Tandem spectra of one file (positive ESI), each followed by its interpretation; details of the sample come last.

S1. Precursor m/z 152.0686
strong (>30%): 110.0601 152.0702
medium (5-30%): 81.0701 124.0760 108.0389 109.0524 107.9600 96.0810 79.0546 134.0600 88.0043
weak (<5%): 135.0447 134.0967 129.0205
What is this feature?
Low-mass fragments fit 96.0810 C6H10N+, 81.0701 C6H9+. No formula scored well. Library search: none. Retention 0.6 min.

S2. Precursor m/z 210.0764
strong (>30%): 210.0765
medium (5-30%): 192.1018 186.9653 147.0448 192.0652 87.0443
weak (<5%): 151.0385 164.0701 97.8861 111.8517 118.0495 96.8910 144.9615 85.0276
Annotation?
Ion C10H12NO4+, likely [M+H]+ of C10H11NO4; structure open. Retention 0.7 min.

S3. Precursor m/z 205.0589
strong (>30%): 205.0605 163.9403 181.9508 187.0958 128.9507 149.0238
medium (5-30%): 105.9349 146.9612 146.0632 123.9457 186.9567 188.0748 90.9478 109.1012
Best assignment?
No formula scored well. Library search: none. Retention 0.7 min.

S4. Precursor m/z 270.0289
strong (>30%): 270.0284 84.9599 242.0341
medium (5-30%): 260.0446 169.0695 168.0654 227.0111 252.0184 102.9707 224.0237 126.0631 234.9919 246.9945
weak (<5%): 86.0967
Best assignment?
Probably not a sample metabolite as such: calcium adduct ion, CaC9H12NO6+. Retention 0.8 min.

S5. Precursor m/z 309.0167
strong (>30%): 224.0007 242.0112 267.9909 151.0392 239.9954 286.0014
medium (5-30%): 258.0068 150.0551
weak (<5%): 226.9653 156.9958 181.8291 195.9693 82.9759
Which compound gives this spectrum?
Tentative formulas, best first: C12H9N2O6S+ (84% of fragment height). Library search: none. Retention 0.8 min.

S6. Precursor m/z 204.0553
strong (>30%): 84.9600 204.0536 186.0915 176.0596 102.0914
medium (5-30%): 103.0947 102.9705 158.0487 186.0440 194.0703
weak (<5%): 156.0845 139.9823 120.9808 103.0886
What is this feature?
Neutral losses: CO to 176.0596, CH2O2 to 158.0487. No formula scored well. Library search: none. Retention 0.8 min.

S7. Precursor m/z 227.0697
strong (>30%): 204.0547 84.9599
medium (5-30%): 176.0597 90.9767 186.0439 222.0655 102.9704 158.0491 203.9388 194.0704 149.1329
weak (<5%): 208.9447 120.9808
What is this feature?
Probably not a sample metabolite as such: calcium adduct ion, CaC8H15N2O3+. Retention 0.8 min.

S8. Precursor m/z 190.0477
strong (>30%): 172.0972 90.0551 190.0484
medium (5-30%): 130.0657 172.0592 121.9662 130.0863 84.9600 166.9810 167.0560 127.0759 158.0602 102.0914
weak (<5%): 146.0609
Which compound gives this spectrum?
The ion is C8H9NNaO3+. This ion alone may not settle the call. Some main peaks are unassigned, so the spectrum may be mixed. Retention 0.9 min.

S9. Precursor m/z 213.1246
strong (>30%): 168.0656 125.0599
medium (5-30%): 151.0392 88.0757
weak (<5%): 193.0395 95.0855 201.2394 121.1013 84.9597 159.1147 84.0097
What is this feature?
Neutral losses: C2H7N to 168.0656. Low-mass fragments fit 88.0757 C4H10NO+. No formula scored well. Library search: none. Retention 0.9 min.

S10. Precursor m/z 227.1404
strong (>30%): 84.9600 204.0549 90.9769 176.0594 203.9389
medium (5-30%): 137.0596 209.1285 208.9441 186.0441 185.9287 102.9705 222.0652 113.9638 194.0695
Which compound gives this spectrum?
Tentative composition C11H19N2O3+. This scan alone may not settle the call. Some main peaks are unassigned, so the spectrum may be mixed. Retention 0.9 min.

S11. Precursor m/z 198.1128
strong (>30%): 174.9854 156.0657 [C7H10NO3+ loss of C3H6] 81.0701 [C6H9+ loss of C4H7NO3] 121.0649 [C8H9O+ loss of C2H7NO2] 109.0649 [C7H9O+ loss of C3H7NO2]
medium (5-30%): 107.0494 [C7H7O+ loss of C3H9NO2] 79.0545 [C6H7+ loss of C4H9NO3] 91.0544 [C7H7+ loss of C3H9NO3] 124.0395 [C6H6NO2+ loss of C4H10O] 93.0704 [C7H9+ loss of C3H7NO3] 145.0656 [C10H9O+ loss of 2 H2O + NH3] 119.0499 [C8H7O+ loss of C2H9NO2] 117.0704 [C9H9+ loss of CH7NO3] 135.0812 [C9H11O+ loss of CH5NO2]
What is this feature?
Tentative composition C10H16NO3+. Retention 0.9 min.

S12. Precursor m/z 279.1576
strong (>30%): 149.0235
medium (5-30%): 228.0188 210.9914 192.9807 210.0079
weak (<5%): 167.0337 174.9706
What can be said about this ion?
Tentative formulas, best first: C16H23O4+ (42% of fragment height). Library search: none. Retention 0.9 min.

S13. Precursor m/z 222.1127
strong (>30%): 161.0601 [C10H9O2+ loss of C2H7NO] 222.1130 [C12H16NO3+ precursor]
medium (5-30%): 178.1230 [C11H16NO+ loss of CO2] 119.0494 [C8H7O+ loss of C4H9NO2] 163.0388 [C9H7O3+ loss of C3H9N] 91.0544 [C7H7+ loss of C5H9NO3]
weak (<5%): 88.0757 136.0628
Which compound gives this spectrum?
[M+H]+ of C12H15NO3; best candidate, uncertain: 2-aminoethyl (E)-3-(4-methoxyphenyl)prop-2-enoate, COc1ccc(C=CC(=O)OCCN)cc1. Retention 0.9 min.
Ranked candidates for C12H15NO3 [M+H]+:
- 0.52 2-aminoethyl (E)-3-(4-methoxyphenyl)prop-2-enoate, COc1ccc(C=CC(=O)OCCN)cc1
- 0.09 N-(2-hydroxyethyl)-3-(4-methoxyphenyl)prop-2-enamide, COc1ccc(C=CC(=O)NCCO)cc1
- 0.39 something else

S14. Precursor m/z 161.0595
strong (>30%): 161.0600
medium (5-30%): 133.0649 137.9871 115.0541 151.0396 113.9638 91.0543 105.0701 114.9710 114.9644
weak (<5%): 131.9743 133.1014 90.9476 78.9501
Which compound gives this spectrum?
Ion C10H9O2+, likely [M+H]+ of C10H8O2; structure open. Retention 0.9 min.

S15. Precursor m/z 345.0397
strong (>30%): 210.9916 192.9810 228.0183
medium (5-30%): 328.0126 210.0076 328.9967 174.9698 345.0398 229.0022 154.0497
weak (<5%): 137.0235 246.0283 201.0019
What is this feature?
Neutral losses: NH3 to 328.0126. Tentative formulas, best first: C12H13N2O8S+ (90% of fragment height). Under C12H13N2O8S+: main product ions: 328.0126 C12H10NO8S+, 229.0022 C5H9O8S+, 210.9916 C5H7O7S+, 210.0076 C5H8NO6S+, 192.9810 C5H5O6S+, 174.9698 C5H3O5S+, 154.0497 C7H8NO3+, 137.0235 C7H5O3+. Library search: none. Retention 0.9 min.

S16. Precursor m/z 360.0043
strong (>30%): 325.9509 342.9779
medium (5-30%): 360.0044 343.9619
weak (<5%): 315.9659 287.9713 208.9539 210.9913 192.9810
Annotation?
Reads as inorganic or metal-containing ion. Retention 1.0 min.

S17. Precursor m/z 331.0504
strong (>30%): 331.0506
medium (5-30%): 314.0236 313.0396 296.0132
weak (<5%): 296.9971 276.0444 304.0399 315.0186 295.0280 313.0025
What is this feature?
Neutral losses: NH3 to 314.0236, H2O to 313.0396, H2O + NH3 to 296.0132. Tentative formulas, best first: C14H11N4O4S+ (87% of fragment height); C8H12N4NaO9+ (87% of fragment height). The first would be C14H10N4O4S as [M+H]+. Under C14H11N4O4S+: fragment formulas: 315.0186 C13H7N4O4S+, 314.0236 C14H8N3O4S+, 313.0396 C14H9N4O3S+, 304.0399 C13H10N3O4S+, 276.0444 C12H10N3O3S+. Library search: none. Retention 1.0 min.

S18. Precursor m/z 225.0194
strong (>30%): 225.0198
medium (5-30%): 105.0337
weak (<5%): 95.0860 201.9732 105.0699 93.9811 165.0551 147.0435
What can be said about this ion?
The ion is C8H10NaO4S+. This ion alone may not settle the call. Retention 1.0 min.

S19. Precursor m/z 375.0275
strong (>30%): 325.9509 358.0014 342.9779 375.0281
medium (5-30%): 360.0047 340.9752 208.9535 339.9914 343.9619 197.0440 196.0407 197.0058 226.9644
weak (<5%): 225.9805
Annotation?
Neutral losses: NH3 to 358.0014, H2O + NH3 to 339.9914. Tentative formulas, best first: C10H12N2NaO12+ (67% of fragment height); C11H16N2NaO7S2+ (71% of fragment height). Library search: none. Retention 1.0 min.

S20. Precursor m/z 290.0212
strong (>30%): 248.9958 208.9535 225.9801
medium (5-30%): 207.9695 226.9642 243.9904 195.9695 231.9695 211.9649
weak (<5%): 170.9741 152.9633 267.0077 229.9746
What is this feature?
Reads as inorganic or metal-containing ion. Retention 1.0 min.

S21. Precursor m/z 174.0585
strong (>30%): 132.0479 [C5H10NOS+ loss of C2H2O] 104.0530 [C4H10NS+ loss of C3H2O2]
medium (5-30%): 87.0265 [C4H7S+ loss of C3H5NO2] 137.0235
weak (<5%): 174.0585 [C7H12NO2S+ precursor] 128.0530
Identity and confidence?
Ion C7H12NO2S+, likely [M+H]+ of C7H11NO2S; structure open. Retention 1.0 min.
Ranked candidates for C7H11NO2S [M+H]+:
- 0.24 N-[(3R,4S)-4-methyl-2-oxothiolan-3-yl]acetamide, CC(=O)NC1C(=O)SCC1C
- 0.76 something else

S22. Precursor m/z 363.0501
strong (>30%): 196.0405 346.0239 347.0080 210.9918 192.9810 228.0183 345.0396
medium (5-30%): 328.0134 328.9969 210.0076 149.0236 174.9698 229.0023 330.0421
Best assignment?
Neutral losses: NH3 to 346.0239, H2O to 345.0396, H2O + NH3 to 328.0134. No formula scored well. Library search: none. Retention 1.0 min.

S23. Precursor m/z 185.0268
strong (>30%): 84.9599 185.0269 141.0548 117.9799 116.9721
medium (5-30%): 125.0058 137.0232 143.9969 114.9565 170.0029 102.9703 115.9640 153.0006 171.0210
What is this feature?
The ion is C8H9O3S+. This ion alone may not settle the call. Some main peaks are unassigned, so the spectrum may be mixed. Retention 1.1 min.

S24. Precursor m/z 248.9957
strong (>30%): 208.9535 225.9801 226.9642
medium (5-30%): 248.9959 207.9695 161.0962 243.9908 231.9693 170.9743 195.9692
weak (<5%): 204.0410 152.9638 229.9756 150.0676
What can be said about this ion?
Reads as inorganic or metal-containing ion. Retention 1.1 min.

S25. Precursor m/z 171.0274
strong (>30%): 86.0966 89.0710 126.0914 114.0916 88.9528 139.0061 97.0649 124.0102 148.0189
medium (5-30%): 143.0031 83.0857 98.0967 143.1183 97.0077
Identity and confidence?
No formula scored well. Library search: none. Retention 1.1 min.

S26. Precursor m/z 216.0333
strong (>30%): 199.0062 [C8H7O4S+ loss of NH3] 180.9956 [C8H5O3S+ loss of H2O + NH3]
medium (5-30%): 157.0263 85.0109 [C4H5S+ loss of C4H5NO4]
weak (<5%): 216.0337 [C8H10NO4S+ precursor] 138.9851 151.0027 210.9914 121.0283 170.0213
What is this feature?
Tentative composition C8H10NO4S+. Retention 1.1 min.

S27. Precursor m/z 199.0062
strong (>30%): 180.9957 [C8H5O3S+ loss of H2O] 85.0109 [C4H5S+ loss of C4H2O4] 125.0025
medium (5-30%): 158.0030 [C6H6O3S+•] 106.9921 111.1170 138.9851 199.0053 [C8H7O4S+ precursor] 176.0137 183.9827 [C7H4O4S+•] 121.0288 [C7H5O2+ loss of CH2O2S] 98.0964 140.1070 100.0759
What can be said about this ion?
Ion C8H7O4S+, likely [M+H]+ of C8H6O4S; structure open. Retention 1.2 min.

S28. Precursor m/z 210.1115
strong (>30%): 210.1116 [C11H16NO3+ precursor] 87.0443 [C4H7O2+ loss of C7H9NO] 192.1024 [C11H14NO2+ loss of H2O]
medium (5-30%): 151.0391 [C8H7O3+ loss of C3H9N] 186.9659 155.0012 141.1021 169.0975
weak (<5%): 136.9904 118.0497 [C4H8NO3+ loss of C7H8] 91.9457 167.0114
Best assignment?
Ion C11H16NO3+, likely [M+H]+ of C11H15NO3; structure open. Retention 1.2 min.

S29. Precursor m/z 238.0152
strong (>30%): 220.9883 [C8H6NaO4S+ loss of NH3]
medium (5-30%): 238.0142 [C8H9NNaO4S+ precursor] 210.9919
weak (<5%): 192.9822 228.0185 214.9217 155.0167
What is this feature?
Tentative composition C8H9NNaO4S+. This ion alone may not settle the call. Retention 1.2 min.

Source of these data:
Species: Amycolatopsis
Acquired on: Q-Exactive
Preparation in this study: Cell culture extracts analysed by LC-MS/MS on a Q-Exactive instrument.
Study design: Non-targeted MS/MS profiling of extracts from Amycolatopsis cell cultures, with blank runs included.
Material: cell culture extract
Method: Q-Exactive LC-MS/MS
Data set: Amycolatopsis Extracts
Tags: Amycolatopsis, LC-MS/MS, extracts
